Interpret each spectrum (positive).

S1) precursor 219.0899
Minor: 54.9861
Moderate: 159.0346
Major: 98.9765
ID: Reads as metal adduct ion. (p = 0.71). Observed at 7.6 min.

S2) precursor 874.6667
Minor: 815.5816; 815.7068
Moderate: 184.0738 [C5H15NO4P+]; 816.6564
Major: 874.6691 [C52H93NO7P+ (precursor)]
ID: Tentative composition C52H93NO7P+. (p = 0.59). Observed at 7.8 min.

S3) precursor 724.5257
Minor: 203.1786 [C15H23+]; 266.2842 [C18H36N+]; 269.2259; 279.2675 [C19H35O+]; 484.2805 [C25H43NO6P+]; 706.5165 [C41H73NO6P+ (loss of H2O)]
Moderate: 364.2609 [C18H39NO4P+]; 583.5086 [C39H67O3+]
Major: 361.2739 [C23H37O3+]; 724.5277 [C41H75NO7P+ (precursor)]
ID: A weak lead: PE O-36:5, C41H74NO7P, [M+H]+. (p = 0.59). Observed at 6.6 min.

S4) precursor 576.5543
Minor: 89.0565; 89.0636; 133.0834; 147.0808; 177.1139; 377.3166; 447.2661; 559.3984
Moderate: 195.1235 [C8H19O5+]
Major: 576.5561 [C34H74NO5+ (precursor)]
ID: Likely formula C34H70O5 ([M+NH4]+, ion C34H74NO5+). This scan alone may not settle the call. (p = 0.81). Observed at 7.4 min.
Structure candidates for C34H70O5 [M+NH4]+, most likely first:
CCCCCCCCCCCCCCCCCCCCCCCCCCOCCOCCOCCOCCO (in silico), p=12%
CCCCCCCCCCCCCOCCOCCOCCOCCOCCCCCCCCCCCCC, p=5%
something else, p=83%

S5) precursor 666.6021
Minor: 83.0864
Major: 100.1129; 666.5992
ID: By mass alone: 100.1129 C6H14N+, 83.0864 C6H11+. Ranked ion formulas (unconfirmed): C41H80NO5+, score 0.70. Observed at 7.5 min.

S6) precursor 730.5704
Minor: 294.3142; 307.3003 [C21H39O+]; 462.2891; 728.2509
Moderate: 392.2932; 589.5557 [C39H73O3+]
Major: 339.2892 [C21H39O3+]; 730.5729 [C41H81NO7P+ (precursor)]
ID: A weak lead: PE O-36:2, C41H80NO7P, [M+H]+. (p = 0.54). Observed at 7.7 min.

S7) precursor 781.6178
Minor: 492.3449; 640.5727
Moderate: 598.5516; 722.5439 [C40H78NNaO6P+ (loss of C3H9N)]
Major: 781.6160 [C43H87N2NaO6P+ (precursor)]
ID: Likely formula C43H87N2O6P ([M+Na]+, ion C43H87N2NaO6P+). (p = 0.96). Observed at 7.2 min.

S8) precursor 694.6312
Minor: 577.5750
Major: 100.1132 [C6H14N+]; 579.5344 [C37H71O4+]; 694.6339 [C43H84NO5+ (precursor)]
ID: Tentative composition C43H84NO5+. (p = 0.70). Observed at 7.9 min.

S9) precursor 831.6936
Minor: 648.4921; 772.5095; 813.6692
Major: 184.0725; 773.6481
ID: Tentative composition C47H96N2O7P+. This scan alone may not settle the call. Observed at 7.5 min.

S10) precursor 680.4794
Minor: 439.2033 [C26H32O4P+]
Moderate: 495.2664 [C30H40O4P+]; 551.3287 [C34H48O4P+]; 607.3909 [C38H56O4P+ (loss of C4H11N)]; 680.4800 [C42H67NO4P+ (precursor)]
Major: 663.4527 [C42H64O4P+ (loss of NH3)]
ID: Likely Tris(2,4-di-tert-butylphenyl)phosphate, CC(C)(C)c1ccc(OP(=O)(Oc2ccc(C(C)(C)C)cc2C(C)(C)C)Oc2ccc(C(C)(C)C)cc2C(C)(C)C)c(C(C)(C)C)c1 (C42H63O4P, [M+NH4]+). (p = 0.73). Observed at 7.6 min.
Structure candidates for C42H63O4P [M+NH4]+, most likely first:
Tris(2,4-di-tert-butylphenyl)phosphate, CC(C)(C)c1ccc(OP(=O)(Oc2ccc(C(C)(C)C)cc2C(C)(C)C)Oc2ccc(C(C)(C)C)cc2C(C)(C)C)c(C(C)(C)C)c1, p=73%
tris(3,5-ditert-butylphenyl) phosphate, CC(C)(C)c1cc(OP(=O)(Oc2cc(C(C)(C)C)cc(C(C)(C)C)c2)Oc2cc(C(C)(C)C)cc(C(C)(C)C)c2)cc(C(C)(C)C)c1, p=4%
something else, p=23%

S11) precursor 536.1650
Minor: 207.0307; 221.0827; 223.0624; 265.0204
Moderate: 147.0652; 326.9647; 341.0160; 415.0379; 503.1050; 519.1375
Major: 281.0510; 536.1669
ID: Reads as siloxane background ion. (p = 0.95). Observed at 6.8 min.

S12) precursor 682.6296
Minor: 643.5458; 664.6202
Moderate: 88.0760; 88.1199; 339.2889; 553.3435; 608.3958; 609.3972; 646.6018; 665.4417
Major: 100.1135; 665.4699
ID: Tentative composition C42H84NO5+. This scan alone may not settle the call. Observed at 8.0 min.

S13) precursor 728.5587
Minor: 294.3169 [C20H40N+]; 307.3006 [C21H39O+]; 339.2897; 460.2823 [C23H43NO6P+]; 710.5433
Moderate: 392.2934; 587.5393 [C39H71O3+]
Major: 337.2745 [C21H37O3+]; 728.5572 [C41H79NO7P+ (precursor)]
ID: A weak lead: PE O-36:3, C41H78NO7P, [M+H]+. (p = 0.52). Observed at 7.3 min.

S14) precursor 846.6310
Minor: 183.1847; 184.0736; 184.1818; 641.5722; 641.5928; 663.5628; 786.5609; 788.6751
Moderate: 787.5599 [C45H81NaO7P+ (loss of C3H9N)]; 788.6204
Major: 846.6323 [C48H90NNaO7P+ (precursor)]
ID: Likely formula C48H90NO7P ([M+Na]+, ion C48H90NNaO7P+). Likely class: Glycerophospholipids. (p = 0.87). Observed at 7.6 min.

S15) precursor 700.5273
Minor: 266.2836 [C18H36N+]; 279.2674 [C19H35O+]; 460.2836 [C23H43NO6P+]; 682.5184
Moderate: 364.2616 [C18H39NO4P+]; 559.5081 [C37H67O3+]
Major: 337.2740 [C21H37O3+]; 700.5279 [C39H75NO7P+ (precursor)]
ID: A weak lead: PE O-34:3, C39H74NO7P, [M+H]+. (p = 0.58). Observed at 6.7 min.

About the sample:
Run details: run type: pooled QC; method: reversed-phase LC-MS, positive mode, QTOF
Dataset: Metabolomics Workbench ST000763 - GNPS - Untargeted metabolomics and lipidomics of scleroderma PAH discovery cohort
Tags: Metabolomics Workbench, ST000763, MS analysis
